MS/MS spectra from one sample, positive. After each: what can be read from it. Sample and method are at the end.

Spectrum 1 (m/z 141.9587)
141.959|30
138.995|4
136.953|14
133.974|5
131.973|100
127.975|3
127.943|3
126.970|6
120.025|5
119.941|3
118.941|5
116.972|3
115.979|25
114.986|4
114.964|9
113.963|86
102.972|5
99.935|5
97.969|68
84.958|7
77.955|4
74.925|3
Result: Reads as inorganic or metal-containing ion. Retention 14.8 min.

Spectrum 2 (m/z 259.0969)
259.098|100 (C15H15O4+ precursor)
254.956|4
244.073|10
243.106|3
243.069|3
234.956|3
231.067|5 (C13H11O4+ (C2H4 lost))
230.058|3
229.049|19 (C13H9O4+ (C2H6 lost))
228.073|4
227.072|11 (C14H11O3+ (CH4O lost))
217.090|2
217.048|9 (C12H9O4+ (C3H6 lost))
215.070|5 (C13H11O3+ (C2H4O lost))
214.056|2
205.051|8 (C11H9O4+ (C4H6 lost))
203.036|3
201.058|4
200.049|2
189.058|5
188.043|2
128.059|2
Result: Ion C15H15O4+, likely [M+H]+ of C15H14O4; structure open. Retention 14.9 min.
Chance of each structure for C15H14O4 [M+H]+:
Xanthoxyletin, COc1c2c(cc3oc(=O)ccc13)OC(C)(C)C=C2 (0.24)
5-Methoxyseselin, COc1cc2c(c3oc(=O)ccc13)C=CC(C)(C)O2 (0.07)
other (0.69)

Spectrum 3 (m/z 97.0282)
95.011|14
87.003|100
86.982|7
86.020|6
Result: Best ion formula, uncertain: C5H5O2+. This scan alone may not settle the call. Retention 14.9 min.

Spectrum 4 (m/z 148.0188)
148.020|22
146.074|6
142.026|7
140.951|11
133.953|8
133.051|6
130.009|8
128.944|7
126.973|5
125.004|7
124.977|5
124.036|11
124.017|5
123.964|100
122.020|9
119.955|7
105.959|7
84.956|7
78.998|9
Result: Reads as inorganic or metal-containing ion. This scan alone may not settle the call. Retention 14.9 min.

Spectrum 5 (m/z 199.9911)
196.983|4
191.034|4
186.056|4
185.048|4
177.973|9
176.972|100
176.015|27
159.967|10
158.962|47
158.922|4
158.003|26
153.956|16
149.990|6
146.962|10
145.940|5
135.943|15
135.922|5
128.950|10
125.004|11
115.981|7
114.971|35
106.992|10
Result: Reads as inorganic or metal-containing ion. Retention 14.9 min.

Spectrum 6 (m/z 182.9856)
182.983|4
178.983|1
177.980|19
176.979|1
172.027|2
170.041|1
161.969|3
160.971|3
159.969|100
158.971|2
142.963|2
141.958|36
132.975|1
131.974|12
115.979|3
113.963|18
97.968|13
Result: Reads as inorganic or metal-containing ion. Retention 14.9 min.

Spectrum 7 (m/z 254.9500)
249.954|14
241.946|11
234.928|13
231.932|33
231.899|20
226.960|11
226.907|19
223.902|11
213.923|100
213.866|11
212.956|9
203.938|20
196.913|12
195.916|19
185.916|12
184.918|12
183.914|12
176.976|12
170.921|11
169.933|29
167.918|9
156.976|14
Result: Best ion formula, uncertain: C7H6Cl3N2O2+. This scan alone may not settle the call. Retention 14.9 min.

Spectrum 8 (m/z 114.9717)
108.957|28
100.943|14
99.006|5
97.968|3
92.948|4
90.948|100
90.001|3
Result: Reads as inorganic or metal-containing ion. Retention 15.0 min.

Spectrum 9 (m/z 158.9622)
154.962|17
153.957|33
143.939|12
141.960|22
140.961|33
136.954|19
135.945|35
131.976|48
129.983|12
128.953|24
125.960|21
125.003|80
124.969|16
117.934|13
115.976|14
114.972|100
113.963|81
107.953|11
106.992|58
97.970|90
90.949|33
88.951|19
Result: Reads as inorganic or metal-containing ion. Retention 15.0 min.

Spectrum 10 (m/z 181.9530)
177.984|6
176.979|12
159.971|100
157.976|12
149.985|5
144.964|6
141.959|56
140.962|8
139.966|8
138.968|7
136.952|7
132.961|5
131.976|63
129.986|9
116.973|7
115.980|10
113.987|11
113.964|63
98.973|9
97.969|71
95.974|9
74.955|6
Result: Reads as inorganic or metal-containing ion. Retention 15.0 min.

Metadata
Organism or sample type: Citrus sinensis
Instrument: maXis 4G
Preparation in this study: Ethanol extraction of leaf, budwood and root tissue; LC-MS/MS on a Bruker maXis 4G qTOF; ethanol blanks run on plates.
Health: Sick
Disease rating: 4
Genotype: rootstock Sour Orange
Setting: orchard grove
Material: Roots
Strain: Parson Brown scion
Extract: ethanol
Study: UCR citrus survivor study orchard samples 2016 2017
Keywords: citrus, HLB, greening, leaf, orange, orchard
